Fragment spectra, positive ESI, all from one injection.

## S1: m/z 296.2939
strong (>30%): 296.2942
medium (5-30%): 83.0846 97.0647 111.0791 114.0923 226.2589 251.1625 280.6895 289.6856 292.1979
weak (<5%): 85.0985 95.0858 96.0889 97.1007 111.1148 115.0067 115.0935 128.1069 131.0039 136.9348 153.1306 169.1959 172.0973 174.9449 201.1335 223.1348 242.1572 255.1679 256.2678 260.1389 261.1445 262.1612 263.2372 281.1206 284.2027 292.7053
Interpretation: Ion formula probably C19H38NO+. Retention 9.7 min.

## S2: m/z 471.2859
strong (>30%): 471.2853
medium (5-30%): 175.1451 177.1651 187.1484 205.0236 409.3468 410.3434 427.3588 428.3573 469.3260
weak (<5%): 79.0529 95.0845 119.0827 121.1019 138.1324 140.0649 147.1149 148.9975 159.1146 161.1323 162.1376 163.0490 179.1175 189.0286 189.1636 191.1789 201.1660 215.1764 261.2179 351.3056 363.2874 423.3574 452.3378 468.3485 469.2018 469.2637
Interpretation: Ion formula probably C27H39N2O5+. This scan alone may not settle the call. Retention 9.7 min.

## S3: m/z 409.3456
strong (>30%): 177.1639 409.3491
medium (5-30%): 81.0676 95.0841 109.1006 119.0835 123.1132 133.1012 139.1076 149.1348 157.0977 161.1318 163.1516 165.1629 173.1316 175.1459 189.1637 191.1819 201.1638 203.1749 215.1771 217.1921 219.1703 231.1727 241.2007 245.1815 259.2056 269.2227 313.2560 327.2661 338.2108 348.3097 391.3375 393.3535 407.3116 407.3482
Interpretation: By mass alone: 173.1316 C13H17+, 165.1629 C12H21+, 161.1318 C12H17+, 133.1012 C10H13+, 109.1006 C8H13+. Retention 9.7 min.

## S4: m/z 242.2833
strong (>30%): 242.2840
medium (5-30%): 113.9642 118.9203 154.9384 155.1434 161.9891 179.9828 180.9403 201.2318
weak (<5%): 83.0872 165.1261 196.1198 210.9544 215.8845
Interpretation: Ion formula probably C16H36N+. Retention 9.7 min.

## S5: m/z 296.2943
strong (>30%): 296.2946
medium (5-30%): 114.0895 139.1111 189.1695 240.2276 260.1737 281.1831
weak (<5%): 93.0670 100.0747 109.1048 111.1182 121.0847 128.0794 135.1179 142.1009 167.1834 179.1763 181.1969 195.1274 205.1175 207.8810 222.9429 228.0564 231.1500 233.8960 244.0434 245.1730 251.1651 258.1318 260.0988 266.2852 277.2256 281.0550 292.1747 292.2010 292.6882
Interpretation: Ion formula probably C19H38NO+. This scan alone may not settle the call. Retention 9.7 min.

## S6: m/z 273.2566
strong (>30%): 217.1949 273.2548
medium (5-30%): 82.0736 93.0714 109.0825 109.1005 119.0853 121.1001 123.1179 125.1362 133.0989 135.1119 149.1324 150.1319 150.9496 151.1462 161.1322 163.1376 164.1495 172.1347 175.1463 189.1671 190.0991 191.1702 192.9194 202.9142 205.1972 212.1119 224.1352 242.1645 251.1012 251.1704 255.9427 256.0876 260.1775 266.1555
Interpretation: Composition C20H33+; not identified further. Retention 9.8 min.

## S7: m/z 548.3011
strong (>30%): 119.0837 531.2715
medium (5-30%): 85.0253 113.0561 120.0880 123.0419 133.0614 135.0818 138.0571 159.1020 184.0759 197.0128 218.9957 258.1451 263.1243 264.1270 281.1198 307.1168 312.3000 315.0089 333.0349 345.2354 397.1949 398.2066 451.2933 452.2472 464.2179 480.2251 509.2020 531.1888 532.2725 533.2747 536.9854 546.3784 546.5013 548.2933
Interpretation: Ion formula probably C34H38N5O2+. Retention 9.8 min.

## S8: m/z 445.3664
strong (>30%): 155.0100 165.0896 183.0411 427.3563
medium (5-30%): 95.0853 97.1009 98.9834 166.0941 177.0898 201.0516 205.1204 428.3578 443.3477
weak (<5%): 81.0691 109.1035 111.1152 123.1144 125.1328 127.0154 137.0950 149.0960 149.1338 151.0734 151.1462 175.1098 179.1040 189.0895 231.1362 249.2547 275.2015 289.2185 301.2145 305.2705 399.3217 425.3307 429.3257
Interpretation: C29H49O3+; most likely C29H48O3 as [M+H]+. No structure assigned. Retention 9.8 min.
Assigned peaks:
427.3563 C29H47O2+ (loss of H2O)
231.1362 C15H19O2+
205.1204 C13H17O2+
177.0898 C11H13O2+
165.0896 C10H13O2+
137.0950 C9H13O+
97.1009 C7H13+
95.0853 C7H11+

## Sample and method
Organism or sample type: Mus musculus
Instrument: maXis
Study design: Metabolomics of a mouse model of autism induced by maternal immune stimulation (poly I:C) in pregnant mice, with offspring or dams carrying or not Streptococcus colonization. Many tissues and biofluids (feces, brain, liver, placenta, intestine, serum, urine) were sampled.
Material: feces
Treatment: saline, Streptococcus
Title: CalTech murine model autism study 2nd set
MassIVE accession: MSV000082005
